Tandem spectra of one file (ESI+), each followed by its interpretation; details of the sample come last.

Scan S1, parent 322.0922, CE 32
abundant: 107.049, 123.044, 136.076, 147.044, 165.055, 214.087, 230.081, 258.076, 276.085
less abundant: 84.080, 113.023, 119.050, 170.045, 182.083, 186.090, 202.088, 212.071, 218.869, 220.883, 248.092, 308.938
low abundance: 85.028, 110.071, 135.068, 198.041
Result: Likely formula C15H15NO7 ([M+H]+, ion C15H16NO7+). Confidence 0.89. Eluted at 7.7 min.
Fragment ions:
- 84.080 C5H10N+
- 85.028 C4H5O2+
- 107.049 C7H7O+
- 113.023 C5H5O3+
- 119.050 C8H7O+
- 123.044 C7H7O2+
- 136.076 C8H10NO+
- 147.044 C9H7O2+
- 165.055 C9H9O3+
- 170.045 C7H8NO4+
- 212.071 C13H10NO2+
- 214.087 C13H12NO2+
- 230.081 C13H12NO3+ loss of C2H4O4
- 248.092 C13H14NO4+ loss of C2H2O3
- 258.076 C14H12NO4+ loss of CH2O2 + H2O

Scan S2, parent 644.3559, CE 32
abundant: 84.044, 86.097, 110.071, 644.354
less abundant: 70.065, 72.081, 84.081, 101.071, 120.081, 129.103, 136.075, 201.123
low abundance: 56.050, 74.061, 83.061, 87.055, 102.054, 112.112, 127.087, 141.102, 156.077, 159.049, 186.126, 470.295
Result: Likely formula C34H49N3O9 ([M+H]+, ion C34H50N3O9+). A better scan would help confirm this. Confidence 0.71. Eluted at 7.7 min.
Fragment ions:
- 56.050 C3H6N+
- 70.065 C4H8N+
- 72.081 C4H10N+
- 74.061 C3H8NO+
- 83.061 C4H7N2+
- 84.044 C4H6NO+
- 84.081 C5H10N+
- 86.097 C5H12N+
- 87.055 C3H7N2O+
- 101.071 C4H9N2O+
- 102.054 C4H8NO2+
- 110.071 C5H8N3+
- 112.112 C7H14N+
- 120.081 C8H10N+
- 127.087 C6H11N2O+
- 129.103 C6H13N2O+
- 136.075 C8H10NO+
- 141.102 C7H13N2O+
- 156.077 C6H10N3O2+
- 201.123 C9H17N2O3+
- 644.354 precursor

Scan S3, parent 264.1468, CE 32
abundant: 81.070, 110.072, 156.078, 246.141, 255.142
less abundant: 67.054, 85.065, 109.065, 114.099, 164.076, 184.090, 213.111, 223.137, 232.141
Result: Small ions: 110.072 C5H8N3+, 85.065 C5H9O+, 81.070 C6H9+, 67.054 C5H7+. Often a marker: 110.072 (histidine immonium); isomers are possible. The spectrum may be mixed. Eluted at 7.7 min.

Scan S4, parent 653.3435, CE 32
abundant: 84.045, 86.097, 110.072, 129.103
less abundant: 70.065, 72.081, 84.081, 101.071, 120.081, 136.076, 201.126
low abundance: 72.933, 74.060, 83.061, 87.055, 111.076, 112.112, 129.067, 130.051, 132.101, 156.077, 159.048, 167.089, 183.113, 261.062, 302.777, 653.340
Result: Small ions: 156.077 C6H10N3O2+, 136.076 C8H10NO+, 129.103 C6H13N2O+, 120.081 C8H10N+, 112.112 C7H14N+, 110.072 C5H8N3+, 101.071 C4H9N2O+, 86.097 C5H12N+, 84.081 C5H10N+, 84.045 C4H6NO+, 83.061 C4H7N2+, 74.060 C3H8NO+, 72.081 C4H10N+, 70.065 C4H8N+. Often a marker: 136.076 (tyrosine immonium), 120.081 (phenylalanine immonium), 110.072 (histidine immonium); isomers are possible. The spectrum may be mixed. Eluted at 7.7 min.

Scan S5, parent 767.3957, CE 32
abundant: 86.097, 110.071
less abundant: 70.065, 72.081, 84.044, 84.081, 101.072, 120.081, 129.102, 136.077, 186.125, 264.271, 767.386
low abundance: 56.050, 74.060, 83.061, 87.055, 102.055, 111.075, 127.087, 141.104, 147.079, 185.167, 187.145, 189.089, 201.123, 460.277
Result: Small ions: 129.102 C6H13N2O+, 120.081 C8H10N+, 110.071 C5H8N3+, 102.055 C4H8NO2+, 87.055 C3H7N2O+, 86.097 C5H12N+, 84.081 C5H10N+, 84.044 C4H6NO+, 83.061 C4H7N2+, 74.060 C3H8NO+, 72.081 C4H10N+, 70.065 C4H8N+, 56.050 C3H6N+. Often a marker: 120.081 (phenylalanine immonium), 110.071 (histidine immonium), 86.097 (leucine or isoleucine immonium); isomers are possible. The spectrum may be mixed. Eluted at 7.8 min.

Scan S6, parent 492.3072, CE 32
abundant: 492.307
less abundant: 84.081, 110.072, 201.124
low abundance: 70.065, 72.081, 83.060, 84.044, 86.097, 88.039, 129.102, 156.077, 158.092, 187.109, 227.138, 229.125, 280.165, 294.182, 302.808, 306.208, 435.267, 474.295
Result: Best ion formula, uncertain: C26H42N3O6+. Confidence 0.61. Eluted at 7.8 min.
Fragment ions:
- 70.065 C4H8N+
- 72.081 C4H10N+
- 83.060 C4H7N2+
- 84.044 C4H6NO+
- 84.081 C5H10N+
- 86.097 C5H12N+
- 88.039 C3H6NO2+
- 110.072 C5H8N3+
- 129.102 C6H13N2O+
- 156.077 C6H10N3O2+
- 158.092 C6H12N3O2+
- 187.109 C8H15N2O3+
- 201.124 C9H17N2O3+
- 280.165 C14H22N3O3+
- 294.182 C15H24N3O3+
- 474.295 C26H40N3O5+ loss of H2O
- 492.307 precursor

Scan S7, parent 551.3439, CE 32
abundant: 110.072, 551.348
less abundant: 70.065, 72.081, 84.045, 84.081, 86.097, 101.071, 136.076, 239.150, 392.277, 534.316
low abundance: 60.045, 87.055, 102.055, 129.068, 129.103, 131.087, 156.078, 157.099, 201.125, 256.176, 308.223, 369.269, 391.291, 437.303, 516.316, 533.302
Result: Small ions: 136.076 C8H10NO+, 129.103 C6H13N2O+, 110.072 C5H8N3+, 102.055 C4H8NO2+, 101.071 C4H9N2O+, 87.055 C3H7N2O+, 86.097 C5H12N+, 84.081 C5H10N+, 84.045 C4H6NO+, 72.081 C4H10N+, 70.065 C4H8N+, 60.045 C2H6NO+. Often a marker: 136.076 (tyrosine immonium), 110.072 (histidine immonium), 86.097 (leucine or isoleucine immonium); isomers are possible. Eluted at 7.9 min.

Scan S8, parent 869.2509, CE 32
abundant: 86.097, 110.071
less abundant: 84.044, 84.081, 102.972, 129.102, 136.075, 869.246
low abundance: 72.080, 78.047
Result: Small ions: 129.102 C6H13N2O+, 110.071 C5H8N3+, 86.097 C5H12N+, 84.081 C5H10N+, 84.044 C4H6NO+. Often a marker: 110.071 (histidine immonium), 86.097 (leucine or isoleucine immonium), 84.044 (glutamate or glutamine fragment); isomers are possible. The spectrum may be mixed. Eluted at 7.9 min.

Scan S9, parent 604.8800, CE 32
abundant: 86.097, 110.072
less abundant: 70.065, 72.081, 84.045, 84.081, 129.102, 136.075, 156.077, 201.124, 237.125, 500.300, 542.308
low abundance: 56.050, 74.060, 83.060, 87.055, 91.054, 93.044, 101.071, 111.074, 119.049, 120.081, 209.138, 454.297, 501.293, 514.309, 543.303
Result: Small ions: 156.077 C6H10N3O2+, 129.102 C6H13N2O+, 120.081 C8H10N+, 119.049 C8H7O+, 110.072 C5H8N3+, 101.071 C4H9N2O+, 87.055 C3H7N2O+, 86.097 C5H12N+, 84.081 C5H10N+, 84.045 C4H6NO+, 83.060 C4H7N2+, 74.060 C3H8NO+, 72.081 C4H10N+, 70.065 C4H8N+, 56.050 C3H6N+. Often a marker: 110.072 (histidine immonium), 86.097 (leucine or isoleucine immonium), 84.081 (lysine or pipecolate immonium); isomers are possible. The spectrum may be mixed. Eluted at 7.9 min.

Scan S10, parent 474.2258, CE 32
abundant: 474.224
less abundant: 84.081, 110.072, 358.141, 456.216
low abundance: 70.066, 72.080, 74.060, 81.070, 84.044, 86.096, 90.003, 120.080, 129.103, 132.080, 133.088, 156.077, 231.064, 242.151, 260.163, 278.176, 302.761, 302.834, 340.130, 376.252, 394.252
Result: Neutral losses: H2O to 456.216. Small ions: 156.077 C6H10N3O2+, 129.103 C6H13N2O+, 110.072 C5H8N3+, 86.096 C5H12N+, 84.081 C5H10N+, 84.044 C4H6NO+, 81.070 C6H9+, 74.060 C3H8NO+, 72.080 C4H10N+, 70.066 C4H8N+. Often a marker: 110.072 (histidine immonium), 86.096 (leucine or isoleucine immonium), 84.081 (lysine or pipecolate immonium); isomers are possible. Eluted at 7.9 min.

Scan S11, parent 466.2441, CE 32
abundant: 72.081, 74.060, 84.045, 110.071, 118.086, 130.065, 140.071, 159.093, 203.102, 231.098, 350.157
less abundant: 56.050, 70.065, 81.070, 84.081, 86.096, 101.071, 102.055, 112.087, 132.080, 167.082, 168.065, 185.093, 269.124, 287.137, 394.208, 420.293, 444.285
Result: Small ions: 168.065 C8H10NO3+, 167.082 C8H11N2O2+, 140.071 C7H10NO2+, 132.080 C9H10N+, 130.065 C9H8N+, 118.086 C5H12NO2+, 112.087 C5H10N3+, 110.071 C5H8N3+, 102.055 C4H8NO2+, 101.071 C4H9N2O+, 84.081 C5H10N+, 84.045 C4H6NO+, 81.070 C6H9+, 74.060 C3H8NO+, 72.081 C4H10N+, 70.065 C4H8N+, 56.050 C3H6N+. Often a marker: 130.065 (indole methylene), 110.071 (histidine immonium), 84.081 (lysine or pipecolate immonium); isomers are possible. The spectrum may be mixed. Eluted at 7.9 min.

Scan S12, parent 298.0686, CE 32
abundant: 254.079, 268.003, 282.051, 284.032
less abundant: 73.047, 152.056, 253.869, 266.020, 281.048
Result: The ion is C14H13NNaO5+. Another ion of the same compound would help confirm this. Eluted at 7.9 min.

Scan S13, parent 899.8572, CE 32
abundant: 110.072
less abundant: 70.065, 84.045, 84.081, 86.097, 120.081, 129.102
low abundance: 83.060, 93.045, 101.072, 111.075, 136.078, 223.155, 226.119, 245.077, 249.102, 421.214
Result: Small ions: 129.102 C6H13N2O+, 120.081 C8H10N+, 110.072 C5H8N3+, 93.045 C5H5N2+, 86.097 C5H12N+, 84.081 C5H10N+, 84.045 C4H6NO+, 70.065 C4H8N+. Often a marker: 110.072 (histidine immonium), 86.097 (leucine or isoleucine immonium); isomers are possible. The spectrum may be mixed. Eluted at 7.9 min.

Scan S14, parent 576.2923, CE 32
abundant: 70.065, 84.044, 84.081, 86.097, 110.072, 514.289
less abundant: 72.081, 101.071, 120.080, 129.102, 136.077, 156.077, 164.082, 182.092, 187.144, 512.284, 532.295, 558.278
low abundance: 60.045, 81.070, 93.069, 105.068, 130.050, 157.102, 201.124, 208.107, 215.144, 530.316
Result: Small ions: 157.102 C12H13+, 156.077 C6H10N3O2+, 130.050 C5H8NO3+, 129.102 C6H13N2O+, 120.080 C8H10N+, 110.072 C5H8N3+, 101.071 C4H9N2O+, 86.097 C5H12N+, 84.081 C5H10N+, 84.044 C4H6NO+, 81.070 C6H9+, 72.081 C4H10N+, 70.065 C4H8N+, 60.045 C2H6NO+. Often a marker: 110.072 (histidine immonium), 86.097 (leucine or isoleucine immonium), 84.081 (lysine or pipecolate immonium); isomers are possible. Eluted at 8.0 min.

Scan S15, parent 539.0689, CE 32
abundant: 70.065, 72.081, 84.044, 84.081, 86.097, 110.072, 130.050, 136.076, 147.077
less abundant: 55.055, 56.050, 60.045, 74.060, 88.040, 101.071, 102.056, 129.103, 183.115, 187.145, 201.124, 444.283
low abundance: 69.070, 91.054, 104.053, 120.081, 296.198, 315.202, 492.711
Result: Small ions: 147.077 C5H11N2O3+, 136.076 C8H10NO+, 130.050 C5H8NO3+, 120.081 C8H10N+, 110.072 C5H8N3+, 101.071 C4H9N2O+, 91.054 C7H7+, 88.040 C3H6NO2+, 86.097 C5H12N+, 84.081 C5H10N+, 84.044 C4H6NO+, 74.060 C3H8NO+, 72.081 C4H10N+, 70.065 C4H8N+, 69.070 C5H9+, 60.045 C2H6NO+, 56.050 C3H6N+, 55.055 C4H7+. Often a marker: 136.076 (tyrosine immonium), 110.072 (histidine immonium), 86.097 (leucine or isoleucine immonium); isomers are possible. Ranked ion formulas (unconfirmed): C15H21N6O12P2+ (score 0.26, explains 92%). The spectrum may be mixed. Eluted at 8.0 min.

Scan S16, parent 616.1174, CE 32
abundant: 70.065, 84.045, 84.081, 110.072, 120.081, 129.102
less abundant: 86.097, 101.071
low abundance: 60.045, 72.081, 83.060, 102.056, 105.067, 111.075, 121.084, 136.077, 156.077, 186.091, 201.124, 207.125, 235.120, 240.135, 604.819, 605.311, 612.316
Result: Small ions: 156.077 C6H10N3O2+, 129.102 C6H13N2O+, 120.081 C8H10N+, 110.072 C5H8N3+, 102.056 C4H8NO2+, 101.071 C4H9N2O+, 86.097 C5H12N+, 84.081 C5H10N+, 84.045 C4H6NO+, 83.060 C4H7N2+, 72.081 C4H10N+, 70.065 C4H8N+, 60.045 C2H6NO+. Often a marker: 120.081 (phenylalanine immonium), 110.072 (histidine immonium), 84.081 (lysine or pipecolate immonium); isomers are possible. The spectrum may be mixed. Eluted at 8.0 min.

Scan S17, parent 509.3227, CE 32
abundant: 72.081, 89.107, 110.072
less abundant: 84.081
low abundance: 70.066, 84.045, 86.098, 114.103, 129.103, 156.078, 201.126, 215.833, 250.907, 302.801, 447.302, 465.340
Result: Small ions: 110.072 C5H8N3+, 89.107 C4H13N2+, 84.081 C5H10N+, 84.045 C4H6NO+, 72.081 C4H10N+, 70.066 C4H8N+. Often a marker: 110.072 (histidine immonium); isomers are possible. Eluted at 8.0 min.

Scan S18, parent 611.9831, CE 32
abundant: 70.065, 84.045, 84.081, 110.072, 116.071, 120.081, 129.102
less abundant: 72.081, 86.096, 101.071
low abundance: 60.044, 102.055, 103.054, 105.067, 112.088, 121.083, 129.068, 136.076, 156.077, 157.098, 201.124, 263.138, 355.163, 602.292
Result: Small ions: 136.076 C8H10NO+, 129.102 C6H13N2O+, 120.081 C8H10N+, 116.071 C5H10NO2+, 110.072 C5H8N3+, 102.055 C4H8NO2+, 101.071 C4H9N2O+, 86.096 C5H12N+, 84.081 C5H10N+, 84.045 C4H6NO+, 72.081 C4H10N+, 70.065 C4H8N+, 60.044 C2H6NO+. Often a marker: 120.081 (phenylalanine immonium), 110.072 (histidine immonium), 86.096 (leucine or isoleucine immonium); isomers are possible. The spectrum may be mixed. Eluted at 8.0 min.

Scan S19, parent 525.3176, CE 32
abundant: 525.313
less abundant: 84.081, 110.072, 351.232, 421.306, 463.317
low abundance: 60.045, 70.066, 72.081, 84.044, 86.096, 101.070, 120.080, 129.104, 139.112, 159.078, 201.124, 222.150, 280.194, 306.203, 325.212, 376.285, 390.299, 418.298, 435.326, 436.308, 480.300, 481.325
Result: Small ions: 139.112 C9H15O+, 120.080 C8H10N+, 110.072 C5H8N3+, 86.096 C5H12N+, 84.081 C5H10N+, 84.044 C4H6NO+, 72.081 C4H10N+, 70.066 C4H8N+. Often a marker: 110.072 (histidine immonium), 86.096 (leucine or isoleucine immonium), 84.081 (lysine or pipecolate immonium); isomers are possible. Eluted at 8.0 min.

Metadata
Sample origin: Homo sapiens
MS platform: Thermo Q Exactive HF-X Orbitrap
Material: seminal plasma
Clinical group: low semen quality
Birth outcome: Live birth
This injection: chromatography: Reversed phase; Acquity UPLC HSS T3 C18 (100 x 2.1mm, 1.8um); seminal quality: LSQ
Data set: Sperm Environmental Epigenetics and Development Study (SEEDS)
